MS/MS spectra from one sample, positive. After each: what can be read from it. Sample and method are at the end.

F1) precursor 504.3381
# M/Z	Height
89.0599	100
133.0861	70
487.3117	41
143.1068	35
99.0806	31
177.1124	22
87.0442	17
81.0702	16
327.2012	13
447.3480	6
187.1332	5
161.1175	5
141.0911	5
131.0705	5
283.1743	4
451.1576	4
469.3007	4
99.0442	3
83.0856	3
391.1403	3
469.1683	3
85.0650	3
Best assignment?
Fragments with one fitting formula: 143.1068 C8H15O2+, 133.0861 C6H13O3+, 99.0806 C6H11O+, 89.0599 C4H9O2+, 87.0442 C4H7O2+, 81.0702 C6H9+. Possible markers: 133.0861 (polyethylene glycol unit), 89.0599 (polyethylene glycol unit). It comes off at 299 s.

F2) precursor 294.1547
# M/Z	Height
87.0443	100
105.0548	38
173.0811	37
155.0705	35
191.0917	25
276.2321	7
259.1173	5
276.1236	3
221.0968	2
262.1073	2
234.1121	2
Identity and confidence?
Fragments with one fitting formula: 173.0811 C8H13O4+, 105.0548 C4H9O3+, 87.0443 C4H7O2+. It comes off at 300 s.

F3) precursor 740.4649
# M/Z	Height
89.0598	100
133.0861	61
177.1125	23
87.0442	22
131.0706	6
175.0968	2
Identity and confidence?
Fragments with one fitting formula: 133.0861 C6H13O3+, 131.0706 C6H11O3+, 89.0598 C4H9O2+, 87.0442 C4H7O2+. Possible markers: 133.0861 (polyethylene glycol unit), 89.0598 (polyethylene glycol unit). It comes off at 300 s.

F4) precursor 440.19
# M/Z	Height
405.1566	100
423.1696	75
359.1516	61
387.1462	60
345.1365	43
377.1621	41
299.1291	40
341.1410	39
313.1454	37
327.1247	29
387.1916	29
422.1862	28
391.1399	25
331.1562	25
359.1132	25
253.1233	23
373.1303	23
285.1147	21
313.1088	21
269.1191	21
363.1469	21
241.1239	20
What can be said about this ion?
Unknown. It comes off at 302 s.

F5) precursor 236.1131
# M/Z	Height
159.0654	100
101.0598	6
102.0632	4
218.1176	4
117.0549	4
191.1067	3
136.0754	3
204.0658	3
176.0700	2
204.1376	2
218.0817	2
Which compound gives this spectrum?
Fragments with one fitting formula: 159.0654 C7H11O4+, 101.0598 C5H9O2+. It comes off at 303 s.

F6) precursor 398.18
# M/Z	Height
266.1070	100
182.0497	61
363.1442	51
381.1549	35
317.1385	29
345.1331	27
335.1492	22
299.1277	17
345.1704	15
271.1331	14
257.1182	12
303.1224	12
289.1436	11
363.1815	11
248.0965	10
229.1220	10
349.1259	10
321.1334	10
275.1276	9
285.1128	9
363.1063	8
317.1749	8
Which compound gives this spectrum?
Unknown. It comes off at 303 s.

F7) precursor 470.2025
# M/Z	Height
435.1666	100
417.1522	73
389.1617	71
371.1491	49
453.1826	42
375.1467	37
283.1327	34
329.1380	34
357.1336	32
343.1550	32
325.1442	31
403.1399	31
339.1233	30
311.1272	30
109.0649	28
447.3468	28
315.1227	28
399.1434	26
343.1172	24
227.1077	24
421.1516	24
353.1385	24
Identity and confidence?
Fragments with one fitting formula: 109.0649 C7H9O+. It comes off at 305 s.

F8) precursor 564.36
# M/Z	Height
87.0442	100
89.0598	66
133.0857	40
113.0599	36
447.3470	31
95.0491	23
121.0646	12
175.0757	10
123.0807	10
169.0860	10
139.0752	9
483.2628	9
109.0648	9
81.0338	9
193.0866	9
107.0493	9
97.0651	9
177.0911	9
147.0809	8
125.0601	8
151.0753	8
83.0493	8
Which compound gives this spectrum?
Fragments with one fitting formula: 133.0857 C6H13O3+, 125.0601 C7H9O2+, 123.0807 C8H11O+, 121.0646 C8H9O+, 113.0599 C6H9O2+, 109.0648 C7H9O+, 107.0493 C7H7O+, 97.0651 C6H9O+, 95.0491 C6H7O+, 89.0598 C4H9O2+, 87.0442 C4H7O2+, 83.0493 C5H7O+, 81.0338 C5H5O+. Possible markers: 133.0857 (polyethylene glycol unit), 89.0598 (polyethylene glycol unit). It comes off at 306 s.

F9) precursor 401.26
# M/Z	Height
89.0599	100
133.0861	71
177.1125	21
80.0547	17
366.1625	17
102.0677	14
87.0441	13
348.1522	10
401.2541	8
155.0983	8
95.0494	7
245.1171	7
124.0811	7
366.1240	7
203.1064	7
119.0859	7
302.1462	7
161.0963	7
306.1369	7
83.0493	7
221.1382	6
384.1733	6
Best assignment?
Fragments with one fitting formula: 133.0861 C6H13O3+, 119.0859 C9H11+, 95.0494 C6H7O+, 89.0599 C4H9O2+, 87.0441 C4H7O2+, 83.0493 C5H7O+. Possible markers: 133.0861 (polyethylene glycol unit), 89.0599 (polyethylene glycol unit). It comes off at 307 s.

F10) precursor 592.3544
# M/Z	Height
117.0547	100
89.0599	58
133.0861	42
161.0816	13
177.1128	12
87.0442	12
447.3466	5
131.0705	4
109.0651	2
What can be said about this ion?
Fragments with one fitting formula: 133.0861 C6H13O3+, 117.0547 C5H9O3+, 89.0599 C4H9O2+, 87.0442 C4H7O2+. Possible markers: 133.0861 (polyethylene glycol unit), 89.0599 (polyethylene glycol unit). It comes off at 307 s.

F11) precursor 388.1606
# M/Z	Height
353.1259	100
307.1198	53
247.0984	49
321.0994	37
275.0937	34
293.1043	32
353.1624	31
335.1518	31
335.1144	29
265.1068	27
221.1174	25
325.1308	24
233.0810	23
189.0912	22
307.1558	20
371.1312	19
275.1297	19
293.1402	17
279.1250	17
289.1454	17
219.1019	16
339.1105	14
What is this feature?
No confident match or formula. It comes off at 308 s.

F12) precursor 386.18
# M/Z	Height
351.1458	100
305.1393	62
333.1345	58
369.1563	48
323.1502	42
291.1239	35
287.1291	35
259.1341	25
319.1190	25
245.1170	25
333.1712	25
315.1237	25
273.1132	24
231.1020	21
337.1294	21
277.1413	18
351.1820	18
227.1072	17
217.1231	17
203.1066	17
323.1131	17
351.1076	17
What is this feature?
Not annotated. It comes off at 308 s.

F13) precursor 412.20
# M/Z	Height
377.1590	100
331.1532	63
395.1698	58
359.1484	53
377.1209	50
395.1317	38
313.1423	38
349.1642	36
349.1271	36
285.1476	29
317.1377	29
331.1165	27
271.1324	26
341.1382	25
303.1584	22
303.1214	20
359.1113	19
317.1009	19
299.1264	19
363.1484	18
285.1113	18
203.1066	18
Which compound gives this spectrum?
Not annotated. It comes off at 308 s.

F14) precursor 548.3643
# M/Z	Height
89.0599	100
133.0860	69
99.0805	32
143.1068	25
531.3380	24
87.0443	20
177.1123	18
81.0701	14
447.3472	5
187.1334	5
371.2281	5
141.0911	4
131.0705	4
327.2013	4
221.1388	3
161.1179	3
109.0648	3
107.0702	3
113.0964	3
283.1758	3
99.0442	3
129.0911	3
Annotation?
Fragments with one fitting formula: 143.1068 C8H15O2+, 133.0860 C6H13O3+, 99.0805 C6H11O+, 89.0599 C4H9O2+, 87.0443 C4H7O2+, 81.0701 C6H9+. Possible markers: 133.0860 (polyethylene glycol unit), 89.0599 (polyethylene glycol unit). It comes off at 308 s.

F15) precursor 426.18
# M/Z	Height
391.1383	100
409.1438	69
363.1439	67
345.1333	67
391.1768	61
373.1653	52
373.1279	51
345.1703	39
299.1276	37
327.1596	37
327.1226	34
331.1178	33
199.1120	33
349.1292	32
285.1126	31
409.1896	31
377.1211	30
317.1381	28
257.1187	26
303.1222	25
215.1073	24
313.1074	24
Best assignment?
Unknown. It comes off at 309 s.

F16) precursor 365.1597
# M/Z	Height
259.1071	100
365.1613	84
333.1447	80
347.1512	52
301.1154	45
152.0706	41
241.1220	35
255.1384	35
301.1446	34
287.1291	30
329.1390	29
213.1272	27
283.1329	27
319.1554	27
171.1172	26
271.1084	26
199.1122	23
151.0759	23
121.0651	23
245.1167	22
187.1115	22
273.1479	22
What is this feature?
Fragments with one fitting formula: 171.1172 C13H15+, 152.0706 C8H10NO2+, 151.0759 C9H11O2+, 121.0651 C8H9O+. It comes off at 309 s.

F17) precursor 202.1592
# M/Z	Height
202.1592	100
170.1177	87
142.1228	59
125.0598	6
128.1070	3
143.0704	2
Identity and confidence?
No confident match or formula. It comes off at 311 s.

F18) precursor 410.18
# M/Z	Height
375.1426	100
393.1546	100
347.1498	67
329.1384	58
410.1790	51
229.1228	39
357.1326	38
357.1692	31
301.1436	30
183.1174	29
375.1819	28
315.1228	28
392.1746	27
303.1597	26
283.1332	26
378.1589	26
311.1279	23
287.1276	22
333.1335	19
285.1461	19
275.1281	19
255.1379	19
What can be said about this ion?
No confident match or formula. It comes off at 311 s.

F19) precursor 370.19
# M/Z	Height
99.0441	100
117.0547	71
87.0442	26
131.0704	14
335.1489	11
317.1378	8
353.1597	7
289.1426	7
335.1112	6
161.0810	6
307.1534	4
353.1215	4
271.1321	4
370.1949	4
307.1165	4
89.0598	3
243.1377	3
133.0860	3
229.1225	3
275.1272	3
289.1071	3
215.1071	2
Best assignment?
Fragments with one fitting formula: 161.0810 C7H13O4+, 131.0704 C6H11O3+, 117.0547 C5H9O3+, 99.0441 C5H7O2+, 87.0442 C4H7O2+. It comes off at 312 s.

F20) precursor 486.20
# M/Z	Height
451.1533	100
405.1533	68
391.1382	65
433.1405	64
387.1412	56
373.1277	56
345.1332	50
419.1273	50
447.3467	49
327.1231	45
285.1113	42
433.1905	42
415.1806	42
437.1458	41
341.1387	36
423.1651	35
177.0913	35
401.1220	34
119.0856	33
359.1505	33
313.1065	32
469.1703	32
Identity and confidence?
Fragments with one fitting formula: 119.0856 C9H11+. It comes off at 313 s.

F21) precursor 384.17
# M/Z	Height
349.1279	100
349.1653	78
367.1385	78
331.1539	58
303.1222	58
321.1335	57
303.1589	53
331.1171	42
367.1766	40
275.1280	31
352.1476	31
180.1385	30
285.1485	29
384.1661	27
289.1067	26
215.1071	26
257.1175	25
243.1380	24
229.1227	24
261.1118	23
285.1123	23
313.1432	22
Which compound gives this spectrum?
Reads as metal adduct ion. Estimated probability 0.78. It comes off at 313 s.

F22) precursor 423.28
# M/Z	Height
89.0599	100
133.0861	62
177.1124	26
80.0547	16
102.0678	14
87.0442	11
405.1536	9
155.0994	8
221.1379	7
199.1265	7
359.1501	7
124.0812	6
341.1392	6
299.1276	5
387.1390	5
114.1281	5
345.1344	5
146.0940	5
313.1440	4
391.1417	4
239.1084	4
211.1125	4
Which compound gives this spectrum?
Fragments with one fitting formula: 133.0861 C6H13O3+, 89.0599 C4H9O2+, 87.0442 C4H7O2+. Possible markers: 133.0861 (polyethylene glycol unit), 89.0599 (polyethylene glycol unit). It comes off at 313 s.

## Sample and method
Source given for the study: environmental samples
Acquired on: Q Exactive
Preparation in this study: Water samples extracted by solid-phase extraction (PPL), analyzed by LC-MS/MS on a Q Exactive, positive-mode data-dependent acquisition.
Extract: solid-phase extraction (PPL)
Material: reef seawater dissolved organic matter (PPL extract)
Setting: coral reef, Moorea
Data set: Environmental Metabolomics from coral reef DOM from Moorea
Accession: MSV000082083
